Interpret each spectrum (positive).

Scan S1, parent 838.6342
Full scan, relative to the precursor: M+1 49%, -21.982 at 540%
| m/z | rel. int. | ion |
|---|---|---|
| 779.591 | 100 |  |
| 655.601 | 92 |  |
| 146.982 | 82 | C2H5NaO4P+ |
| 654.611 | 49 |  |
| 86.097 | 39 | C5H12N+ |
| 633.583 | 31 | C39H78NaO4+ |
| 778.602 | 30 |  |
| 653.611 | 24 | C41H81O5+ (C5H9NNaO3P lost) |
| 652.601 | 8 |  |
| 184.074 | 7 |  |
| 615.619 | 5 |  |
| 168.036 | 4 |  |
| 495.284 | 4 |  |
| 87.101 | 4 |  |
| 812.499 | 4 |  |
| 131.983 | 4 |  |
| 654.498 | 4 |  |
| 667.367 | 4 |  |
| 92.062 | 3 |  |
| 143.014 | 3 |  |
Assignment: Composition C46H90NNaO8P+; not identified further. Likely class: Glycerophospholipids. Another ion of the same compound would help confirm this. Elutes at 742 s. Collision energy 25.

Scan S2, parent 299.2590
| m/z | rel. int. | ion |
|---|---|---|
| 95.086 | 100 | C7H11+ |
| 257.175 | 80 |  |
| 81.071 | 79 | C6H9+ |
| 245.228 | 79 | C18H29+ (3 H2O lost) |
| 97.102 | 78 | C7H13+ |
| 109.102 | 68 | C8H13+ (C10H22O3 lost) |
| 83.086 | 66 | C6H11+ |
| 111.117 | 49 | C8H15+ (C10H20O3 lost) |
| 133.102 | 39 | C10H13+ (C8H22O3 lost) |
| 123.117 | 39 | C9H15+ (C9H20O3 lost) |
| 263.236 | 37 |  |
| 164.920 | 35 |  |
| 299.258 | 35 | precursor |
| 121.102 | 33 | C9H13+ (C9H22O3 lost) |
| 97.065 | 32 | C6H9O+ |
| 161.133 | 32 | C12H17+ (C6H18O3 lost) |
| 147.117 | 29 | C11H15+ (C7H20O3 lost) |
| 119.086 | 27 | C9H11+ (C9H24O3 lost) |
| 175.149 | 27 |  |
| 203.180 | 26 |  |
| 155.144 | 25 | C10H19O+ (C8H16O2 lost) |
| 253.252 | 25 |  |
| 151.113 | 25 | C10H15O+ (C8H20O2 lost) |
| 163.149 | 25 | C12H19+ (C6H16O3 lost) |
| 193.158 | 25 |  |
| 270.922 | 25 |  |
| 99.081 | 24 | C6H11O+ |
| 141.127 | 24 |  |
| 135.117 | 23 | C10H15+ (C8H20O3 lost) |
| 123.081 | 23 | C8H11O+ (C10H24O2 lost) |
| 189.164 | 23 |  |
| 149.133 | 23 | C11H17+ (C7H18O3 lost) |
| 257.209 | 22 |  |
| 221.153 | 22 |  |
| 267.197 | 21 |  |
| 263.201 | 21 |  |
Assignment: Likely formula C18H34O3 ([M+H]+, ion C18H35O3+). The spectrum may be mixed. Elutes at 705 s. Collision energy 25.
Structure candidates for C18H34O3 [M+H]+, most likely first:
  11% FA 18:1+1O, CCCCCCCCC1OC1CCCCCCCC(=O)O
  5% 10-Oxooctadecanoic acid, CCCCCCCCC(=O)CCCCCCCCC(=O)O
  4% 12-Oxooctadecanoic acid, CCCCCCC(=O)CCCCCCCCCCC(=O)O
  80% other

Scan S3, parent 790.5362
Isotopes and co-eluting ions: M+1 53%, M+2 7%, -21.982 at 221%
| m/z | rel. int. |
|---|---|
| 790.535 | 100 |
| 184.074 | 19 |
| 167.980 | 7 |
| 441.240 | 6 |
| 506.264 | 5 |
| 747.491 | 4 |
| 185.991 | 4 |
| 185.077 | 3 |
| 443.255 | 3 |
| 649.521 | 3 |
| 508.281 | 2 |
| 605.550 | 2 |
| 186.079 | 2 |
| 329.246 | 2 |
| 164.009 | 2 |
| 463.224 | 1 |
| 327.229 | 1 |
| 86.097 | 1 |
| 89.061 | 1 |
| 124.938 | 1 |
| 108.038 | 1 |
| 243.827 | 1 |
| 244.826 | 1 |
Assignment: Precursor loses C2H8NO4P to 649.521. Fragments with one fitting formula: 89.061 C4H9O2+, 86.097 C5H12N+. Elutes at 698 s. Collision energy 25.

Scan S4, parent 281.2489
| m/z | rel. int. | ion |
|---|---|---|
| 82.946 | 100 |  |
| 95.086 | 100 | C7H11+ (C11H22O2 lost) |
| 83.087 | 88 | C6H11+ (C12H22O2 lost) |
| 97.102 | 83 | C7H13+ (C11H20O2 lost) |
| 81.071 | 83 | C6H9+ |
| 245.228 | 79 | C18H29+ (2 H2O lost) |
| 109.102 | 71 | C8H13+ (C10H20O2 lost) |
| 263.202 | 70 |  |
| 263.238 | 69 | C18H31O+ (H2O lost) |
| 263.166 | 59 |  |
| 133.102 | 48 | C10H13+ (C8H20O2 lost) |
| 165.129 | 43 | C11H17O+ (C7H16O lost) |
| 123.118 | 42 | C9H15+ (C9H18O2 lost) |
| 281.248 | 42 | precursor |
| 161.133 | 40 |  |
| 123.081 | 39 | C8H11O+ (C10H22O lost) |
| 111.118 | 38 | C8H15+ (C10H18O2 lost) |
| 147.117 | 37 | C11H15+ (C7H18O2 lost) |
| 107.087 | 33 | C8H11+ (C10H22O2 lost) |
| 249.186 | 32 |  |
| 121.102 | 32 | C9H13+ (C9H20O2 lost) |
| 150.028 | 30 |  |
| 137.097 | 29 | C9H13O+ (C9H20O lost) |
| 175.149 | 29 |  |
| 119.086 | 25 | C9H11+ (C9H22O2 lost) |
| 93.070 | 25 | C7H9+ (C11H24O2 lost) |
| 221.229 | 24 | C16H29+ (C2H4O2 lost) |
| 164.922 | 24 |  |
| 139.112 | 24 | C9H15O+ (C9H18O lost) |
| 111.082 | 23 | C7H11O+ (C11H22O lost) |
| 217.161 | 22 |  |
| 95.050 | 22 | C6H7O+ (C12H26O lost) |
| 151.113 | 21 | C10H15O+ (C8H18O lost) |
| 149.134 | 21 | C11H17+ (C7H16O2 lost) |
| 137.134 | 21 | C10H17+ (C8H16O2 lost) |
| 235.206 | 20 |  |
Assignment: Composition C18H33O2+; not identified further. The spectrum may be mixed. Elutes at 734 s. Collision energy 25.

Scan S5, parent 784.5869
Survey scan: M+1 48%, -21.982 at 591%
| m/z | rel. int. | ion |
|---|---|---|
| 146.982 | 100 | C2H5NaO4P+ |
| 784.586 | 78 | precursor |
| 601.519 | 74 | C37H70NaO4+ (C5H14NO4P lost) |
| 725.512 | 65 |  |
| 579.537 | 41 | C35H72NaO4+ |
| 86.097 | 26 | C5H12N+ |
| 184.074 | 21 |  |
| 441.237 | 3 |  |
| 85.102 | 2 |  |
| 469.272 | 2 |  |
Assignment: Best ion formula, uncertain: C42H84NNaO8P+. Likely class: Glycerophospholipids. Elutes at 674 s. Collision energy 25.

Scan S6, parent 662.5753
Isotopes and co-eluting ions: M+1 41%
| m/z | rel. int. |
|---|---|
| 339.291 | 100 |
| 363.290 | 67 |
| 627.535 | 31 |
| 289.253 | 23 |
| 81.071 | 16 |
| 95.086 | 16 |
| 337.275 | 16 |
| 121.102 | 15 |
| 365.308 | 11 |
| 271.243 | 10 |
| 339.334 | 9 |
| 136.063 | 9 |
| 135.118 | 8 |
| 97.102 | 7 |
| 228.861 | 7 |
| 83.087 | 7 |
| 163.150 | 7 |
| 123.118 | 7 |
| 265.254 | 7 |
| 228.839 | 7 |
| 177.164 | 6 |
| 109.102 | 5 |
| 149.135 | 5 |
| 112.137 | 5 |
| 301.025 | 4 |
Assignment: Composition C41H76NO5+; not identified further. Elutes at 711 s. Collision energy 25.

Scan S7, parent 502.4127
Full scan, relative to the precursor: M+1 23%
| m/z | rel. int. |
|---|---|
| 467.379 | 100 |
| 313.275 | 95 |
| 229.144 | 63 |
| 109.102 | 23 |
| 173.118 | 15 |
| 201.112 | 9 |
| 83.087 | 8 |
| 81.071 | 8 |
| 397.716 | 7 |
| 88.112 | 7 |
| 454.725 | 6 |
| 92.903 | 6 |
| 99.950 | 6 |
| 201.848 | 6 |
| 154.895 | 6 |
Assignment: Composition C28H56NO6+; not identified further. A better scan would help confirm this. Elutes at 696 s. Collision energy 25.

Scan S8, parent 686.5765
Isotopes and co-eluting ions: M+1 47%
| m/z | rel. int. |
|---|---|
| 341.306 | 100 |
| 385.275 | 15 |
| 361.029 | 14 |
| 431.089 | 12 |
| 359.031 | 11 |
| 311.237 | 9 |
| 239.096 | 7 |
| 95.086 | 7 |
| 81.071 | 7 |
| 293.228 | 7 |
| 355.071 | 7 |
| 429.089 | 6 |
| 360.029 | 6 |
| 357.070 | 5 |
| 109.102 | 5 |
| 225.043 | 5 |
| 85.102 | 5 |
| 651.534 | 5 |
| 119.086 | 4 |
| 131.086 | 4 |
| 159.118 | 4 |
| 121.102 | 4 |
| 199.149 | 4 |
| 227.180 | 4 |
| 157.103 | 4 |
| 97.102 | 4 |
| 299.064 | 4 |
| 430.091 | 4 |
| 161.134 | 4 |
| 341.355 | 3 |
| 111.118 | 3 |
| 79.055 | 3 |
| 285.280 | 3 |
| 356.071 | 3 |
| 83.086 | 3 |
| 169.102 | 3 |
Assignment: Composition C43H76NO5+; not identified further. Elutes at 724 s. Collision energy 25.

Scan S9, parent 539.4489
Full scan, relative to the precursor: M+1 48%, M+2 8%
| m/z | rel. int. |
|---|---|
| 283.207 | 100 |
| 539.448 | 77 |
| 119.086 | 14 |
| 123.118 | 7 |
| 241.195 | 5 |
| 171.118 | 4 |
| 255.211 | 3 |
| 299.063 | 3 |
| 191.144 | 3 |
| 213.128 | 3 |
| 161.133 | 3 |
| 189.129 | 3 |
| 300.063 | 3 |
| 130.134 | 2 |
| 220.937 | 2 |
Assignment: Best ion formula, uncertain: C36H59O3+. Elutes at 671 s. Collision energy 25.

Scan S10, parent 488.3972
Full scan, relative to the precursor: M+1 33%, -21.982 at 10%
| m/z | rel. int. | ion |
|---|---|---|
| 313.275 | 100 | C19H37O3+ (C8H17NO3 lost) |
| 453.363 | 99 | C27H49O5+ (H2O + NH3 lost) |
| 215.128 | 55 |  |
| 95.086 | 46 | C7H11+ |
| 327.254 | 19 |  |
| 383.318 | 16 | C23H43O4+ (C4H11NO2 lost) |
| 215.090 | 13 |  |
| 346.963 | 12 |  |
| 337.223 | 12 |  |
| 121.849 | 11 |  |
| 346.430 | 11 |  |
| 80.949 | 10 |  |
| 81.096 | 10 |  |
Assignment: Best ion formula, uncertain: C27H54NO6+. Elutes at 714 s. Collision energy 25.

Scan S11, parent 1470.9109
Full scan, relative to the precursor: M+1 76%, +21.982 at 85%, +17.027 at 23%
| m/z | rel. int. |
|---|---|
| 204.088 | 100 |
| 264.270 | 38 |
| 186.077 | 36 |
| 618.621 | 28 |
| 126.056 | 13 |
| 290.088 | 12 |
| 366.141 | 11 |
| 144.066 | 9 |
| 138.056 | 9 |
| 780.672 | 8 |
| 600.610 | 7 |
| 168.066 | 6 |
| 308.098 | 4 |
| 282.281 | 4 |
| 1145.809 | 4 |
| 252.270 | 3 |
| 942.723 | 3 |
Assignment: Fragments with one fitting formula: 144.066 C6H10NO3+, 126.056 C6H8NO2+. Elutes at 674 s. Collision energy 25.

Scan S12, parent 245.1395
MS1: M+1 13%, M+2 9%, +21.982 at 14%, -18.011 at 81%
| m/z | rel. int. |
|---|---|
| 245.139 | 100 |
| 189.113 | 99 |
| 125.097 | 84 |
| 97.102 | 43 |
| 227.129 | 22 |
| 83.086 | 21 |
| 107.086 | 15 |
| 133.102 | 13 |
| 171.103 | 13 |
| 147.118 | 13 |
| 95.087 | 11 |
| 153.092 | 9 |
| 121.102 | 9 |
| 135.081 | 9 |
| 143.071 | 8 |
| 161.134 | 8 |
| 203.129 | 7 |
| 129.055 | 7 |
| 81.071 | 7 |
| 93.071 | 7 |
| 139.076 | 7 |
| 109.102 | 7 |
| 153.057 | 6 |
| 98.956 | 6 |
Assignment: Precursor loses H2O to 227.129, C6H10O5 to 83.086. Fragments with one fitting formula: 171.103 C9H15O3+, 143.071 C7H11O3+, 129.055 C6H9O3+, 121.102 C9H13+, 109.102 C8H13+, 107.086 C8H11+, 97.102 C7H13+, 95.087 C7H11+, 93.071 C7H9+, 83.086 C6H11+, 81.071 C6H9+. Elutes at 665 s. Collision energy 25.

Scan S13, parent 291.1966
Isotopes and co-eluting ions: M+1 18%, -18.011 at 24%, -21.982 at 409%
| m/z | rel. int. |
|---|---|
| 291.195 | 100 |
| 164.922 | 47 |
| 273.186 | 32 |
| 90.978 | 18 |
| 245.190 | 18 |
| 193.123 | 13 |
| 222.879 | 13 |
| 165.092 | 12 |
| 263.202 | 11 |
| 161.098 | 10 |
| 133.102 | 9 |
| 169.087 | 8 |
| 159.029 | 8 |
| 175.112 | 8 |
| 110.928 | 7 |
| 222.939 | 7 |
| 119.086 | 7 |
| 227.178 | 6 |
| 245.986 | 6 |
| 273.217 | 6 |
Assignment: Precursor loses H2O to 273.186, CO to 263.202. Fragments with one fitting formula: 169.087 C9H13O3+, 133.102 C10H13+, 119.086 C9H11+. Elutes at 733 s. Collision energy 25.

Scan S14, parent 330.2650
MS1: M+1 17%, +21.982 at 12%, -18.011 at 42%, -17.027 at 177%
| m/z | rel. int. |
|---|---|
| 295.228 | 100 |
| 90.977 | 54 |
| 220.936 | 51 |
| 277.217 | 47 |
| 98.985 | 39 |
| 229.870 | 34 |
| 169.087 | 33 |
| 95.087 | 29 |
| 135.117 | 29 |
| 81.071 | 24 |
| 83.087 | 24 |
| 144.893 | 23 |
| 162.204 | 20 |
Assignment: Composition C18H36NO4+; not identified further. Elutes at 733 s. Collision energy 25.

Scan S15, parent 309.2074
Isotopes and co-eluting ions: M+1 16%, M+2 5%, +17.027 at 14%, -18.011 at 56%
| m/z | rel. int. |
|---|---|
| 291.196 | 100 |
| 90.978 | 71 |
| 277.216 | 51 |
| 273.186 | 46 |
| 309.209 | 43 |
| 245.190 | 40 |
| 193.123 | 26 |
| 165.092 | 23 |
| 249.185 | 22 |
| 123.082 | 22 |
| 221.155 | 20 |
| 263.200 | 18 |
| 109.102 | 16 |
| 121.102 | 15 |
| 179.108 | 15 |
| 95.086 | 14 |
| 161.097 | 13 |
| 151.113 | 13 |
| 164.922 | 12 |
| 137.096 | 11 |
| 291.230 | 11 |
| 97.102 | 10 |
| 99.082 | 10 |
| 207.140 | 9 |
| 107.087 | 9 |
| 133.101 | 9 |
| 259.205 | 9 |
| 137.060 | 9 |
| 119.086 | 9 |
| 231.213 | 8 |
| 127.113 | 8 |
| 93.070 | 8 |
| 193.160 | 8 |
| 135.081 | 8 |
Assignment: Composition C18H29O4+; not identified further. Elutes at 689 s. Collision energy 25.

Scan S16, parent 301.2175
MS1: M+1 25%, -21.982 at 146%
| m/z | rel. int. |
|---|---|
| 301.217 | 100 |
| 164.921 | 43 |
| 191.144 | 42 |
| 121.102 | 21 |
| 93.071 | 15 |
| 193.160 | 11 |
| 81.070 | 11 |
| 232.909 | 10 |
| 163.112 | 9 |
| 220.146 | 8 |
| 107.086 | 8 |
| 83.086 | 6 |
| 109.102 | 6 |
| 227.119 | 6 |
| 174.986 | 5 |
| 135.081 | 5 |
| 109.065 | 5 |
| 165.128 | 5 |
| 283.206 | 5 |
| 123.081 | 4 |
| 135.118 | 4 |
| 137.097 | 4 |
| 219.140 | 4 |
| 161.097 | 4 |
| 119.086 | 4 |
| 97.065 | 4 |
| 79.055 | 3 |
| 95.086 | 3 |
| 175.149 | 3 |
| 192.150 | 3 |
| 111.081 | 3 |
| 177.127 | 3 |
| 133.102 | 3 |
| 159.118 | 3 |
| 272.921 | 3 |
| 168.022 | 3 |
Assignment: Composition C20H29O2+; not identified further. Elutes at 670 s. Collision energy 25.

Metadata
Source: Mus musculus
MS platform: Thermo Q Exactive Plus Orbitrap
Run details: time: 16 weeks; material: liver; treatment: normal diet; genotype: LBP overexpression knock-in (LBP KI/KI); method: positive mode, reversed phase C18; chromatography: Reversed phase; ACQUITY UPLC CSH C18 (100 x 2.1mm,1.7um)
Project: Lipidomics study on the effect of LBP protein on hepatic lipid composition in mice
